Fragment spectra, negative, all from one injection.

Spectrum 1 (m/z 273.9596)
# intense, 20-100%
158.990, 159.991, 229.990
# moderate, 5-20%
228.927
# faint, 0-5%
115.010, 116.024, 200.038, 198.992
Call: Reads as inorganic or metal-containing ion. This scan alone may not settle the call. Retention time: 9.5 min. Collision energy 35.

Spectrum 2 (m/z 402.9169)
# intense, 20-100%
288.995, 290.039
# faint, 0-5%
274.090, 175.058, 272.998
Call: Reads as inorganic or metal-containing ion. This scan alone may not settle the call. Retention time: 9.5 min. Collision energy 35.

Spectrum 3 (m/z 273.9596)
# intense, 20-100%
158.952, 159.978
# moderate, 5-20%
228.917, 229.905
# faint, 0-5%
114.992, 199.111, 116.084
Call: Reads as inorganic or metal-containing ion. Retention time: 9.6 min. Collision energy 35.

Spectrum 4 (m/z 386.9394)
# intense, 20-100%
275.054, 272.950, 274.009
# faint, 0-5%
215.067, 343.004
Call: Reads as inorganic or metal-containing ion. This scan alone may not settle the call. Retention time: 9.6 min. Collision energy 35.

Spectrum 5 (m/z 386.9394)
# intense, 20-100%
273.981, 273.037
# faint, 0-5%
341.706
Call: Reads as inorganic or metal-containing ion. This scan alone may not settle the call. Retention time: 9.6 min. Collision energy 35.

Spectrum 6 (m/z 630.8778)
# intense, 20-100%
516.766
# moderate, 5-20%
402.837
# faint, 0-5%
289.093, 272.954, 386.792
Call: Reads as inorganic or metal-containing ion. Retention time: 9.6 min. Collision energy 35.

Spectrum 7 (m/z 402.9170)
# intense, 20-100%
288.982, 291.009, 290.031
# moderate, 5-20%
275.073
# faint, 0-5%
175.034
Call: Reads as inorganic or metal-containing ion. This scan alone may not settle the call. Retention time: 9.6 min. Collision energy 35.

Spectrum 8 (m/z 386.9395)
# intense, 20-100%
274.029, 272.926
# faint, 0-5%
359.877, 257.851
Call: Reads as inorganic or metal-containing ion. This scan alone may not settle the call. Retention time: 9.6 min. Collision energy 35.

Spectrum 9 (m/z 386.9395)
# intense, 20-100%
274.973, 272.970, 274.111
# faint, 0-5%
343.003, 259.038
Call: Reads as inorganic or metal-containing ion. Retention time: 9.6 min. Collision energy 35.

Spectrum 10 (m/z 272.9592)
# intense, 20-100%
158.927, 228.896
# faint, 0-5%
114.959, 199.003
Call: Reads as inorganic or metal-containing ion. Retention time: 9.6 min. Collision energy 35.

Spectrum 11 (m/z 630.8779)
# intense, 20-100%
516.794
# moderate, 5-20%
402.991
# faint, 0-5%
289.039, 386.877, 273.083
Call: Reads as inorganic or metal-containing ion. Retention time: 9.6 min. Collision energy 35.

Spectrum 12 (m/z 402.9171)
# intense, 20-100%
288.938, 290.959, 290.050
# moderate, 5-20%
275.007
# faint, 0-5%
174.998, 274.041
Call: Reads as inorganic or metal-containing ion. Retention time: 9.7 min. Collision energy 35.

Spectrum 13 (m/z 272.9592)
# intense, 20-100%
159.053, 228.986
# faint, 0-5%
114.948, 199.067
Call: Reads as inorganic or metal-containing ion. This scan alone may not settle the call. Retention time: 9.7 min. Collision energy 35.

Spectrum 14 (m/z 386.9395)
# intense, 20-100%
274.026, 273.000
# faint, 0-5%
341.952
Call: Reads as inorganic or metal-containing ion. This scan alone may not settle the call. Retention time: 9.7 min. Collision energy 35.

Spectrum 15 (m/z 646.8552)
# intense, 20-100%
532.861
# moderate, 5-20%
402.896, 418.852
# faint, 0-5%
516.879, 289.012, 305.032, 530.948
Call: Reads as inorganic or metal-containing ion. This scan alone may not settle the call. Retention time: 9.7 min. Collision energy 35.

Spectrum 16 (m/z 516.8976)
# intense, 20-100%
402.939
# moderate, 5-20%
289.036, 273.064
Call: Reads as inorganic or metal-containing ion. This scan alone may not settle the call. Retention time: 9.7 min. Collision energy 35.

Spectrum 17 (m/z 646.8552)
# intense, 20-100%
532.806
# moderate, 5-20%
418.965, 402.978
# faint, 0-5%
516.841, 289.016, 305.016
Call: Reads as inorganic or metal-containing ion. Retention time: 9.7 min. Collision energy 35.

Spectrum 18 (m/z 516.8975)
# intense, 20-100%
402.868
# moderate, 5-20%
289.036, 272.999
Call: Reads as inorganic or metal-containing ion. This scan alone may not settle the call. Retention time: 9.7 min. Collision energy 35.

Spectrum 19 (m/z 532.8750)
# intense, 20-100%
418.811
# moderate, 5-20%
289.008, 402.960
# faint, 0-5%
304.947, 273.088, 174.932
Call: Reads as inorganic or metal-containing ion. Retention time: 9.7 min. Collision energy 35.

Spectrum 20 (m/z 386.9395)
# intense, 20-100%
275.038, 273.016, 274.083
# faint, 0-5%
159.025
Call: Reads as inorganic or metal-containing ion. This scan alone may not settle the call. Retention time: 9.7 min. Collision energy 35.

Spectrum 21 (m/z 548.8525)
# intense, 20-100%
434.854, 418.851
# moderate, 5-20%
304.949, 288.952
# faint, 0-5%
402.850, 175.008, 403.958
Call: Reads as inorganic or metal-containing ion. Retention time: 9.8 min. Collision energy 35.

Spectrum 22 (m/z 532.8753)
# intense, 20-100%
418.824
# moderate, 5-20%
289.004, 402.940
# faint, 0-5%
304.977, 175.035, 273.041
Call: Reads as inorganic or metal-containing ion. Retention time: 9.8 min. Collision energy 35.

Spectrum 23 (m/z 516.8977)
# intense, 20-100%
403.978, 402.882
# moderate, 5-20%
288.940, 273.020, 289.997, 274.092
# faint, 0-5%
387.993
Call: Reads as inorganic or metal-containing ion. This scan alone may not settle the call. Retention time: 9.8 min. Collision energy 35.

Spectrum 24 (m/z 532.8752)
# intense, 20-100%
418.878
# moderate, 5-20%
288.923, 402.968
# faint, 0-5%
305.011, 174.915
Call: Reads as inorganic or metal-containing ion. Retention time: 9.8 min. Collision energy 35.

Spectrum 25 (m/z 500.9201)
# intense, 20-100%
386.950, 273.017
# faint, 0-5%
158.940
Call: Reads as inorganic or metal-containing ion. This scan alone may not settle the call. Retention time: 9.8 min. Collision energy 35.

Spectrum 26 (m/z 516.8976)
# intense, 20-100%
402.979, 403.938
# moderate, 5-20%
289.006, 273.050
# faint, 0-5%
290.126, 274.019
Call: Reads as inorganic or metal-containing ion. Retention time: 9.8 min. Collision energy 35.

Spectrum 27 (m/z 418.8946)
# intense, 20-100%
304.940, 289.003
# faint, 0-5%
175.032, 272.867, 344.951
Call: Reads as inorganic or metal-containing ion. Retention time: 9.8 min. Collision energy 35.

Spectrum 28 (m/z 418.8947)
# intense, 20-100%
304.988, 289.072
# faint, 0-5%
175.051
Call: Reads as inorganic or metal-containing ion. This scan alone may not settle the call. Retention time: 9.8 min. Collision energy 35.

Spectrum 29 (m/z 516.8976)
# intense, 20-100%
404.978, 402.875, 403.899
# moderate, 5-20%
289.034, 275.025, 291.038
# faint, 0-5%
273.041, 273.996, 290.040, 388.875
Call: Reads as inorganic or metal-containing ion. Retention time: 9.8 min. Collision energy 35.

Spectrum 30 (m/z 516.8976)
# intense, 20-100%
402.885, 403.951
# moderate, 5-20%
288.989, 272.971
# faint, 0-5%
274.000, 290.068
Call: Reads as inorganic or metal-containing ion. This scan alone may not settle the call. Retention time: 9.8 min. Collision energy 35.

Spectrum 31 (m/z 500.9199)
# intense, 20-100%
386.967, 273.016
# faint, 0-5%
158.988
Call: Reads as inorganic or metal-containing ion. This scan alone may not settle the call. Retention time: 9.9 min. Collision energy 35.

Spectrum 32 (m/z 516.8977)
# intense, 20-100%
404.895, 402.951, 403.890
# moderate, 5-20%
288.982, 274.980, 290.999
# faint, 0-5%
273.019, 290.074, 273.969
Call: Reads as inorganic or metal-containing ion. Retention time: 9.9 min. Collision energy 35.

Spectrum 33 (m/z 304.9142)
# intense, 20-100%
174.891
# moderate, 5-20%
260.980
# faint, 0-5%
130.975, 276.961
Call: Reads as inorganic or metal-containing ion. Retention time: 9.9 min. Collision energy 35.

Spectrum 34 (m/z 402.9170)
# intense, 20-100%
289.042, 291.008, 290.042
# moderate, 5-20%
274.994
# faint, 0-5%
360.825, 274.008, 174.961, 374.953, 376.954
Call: Reads as inorganic or metal-containing ion. This scan alone may not settle the call. Retention time: 9.9 min. Collision energy 35.

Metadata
Listed for the study as a whole: Petroselinum crispum, blank sample
Instrument: LTQ-FT (Thermo Fisher Scientific)
Sample: tissue: shoot; organism: Petroselinum crispum; cultivar: Paramount; treatment: greenhouse grown, 15N labeled
Dataset: LC-MS analysis of parsley
Repository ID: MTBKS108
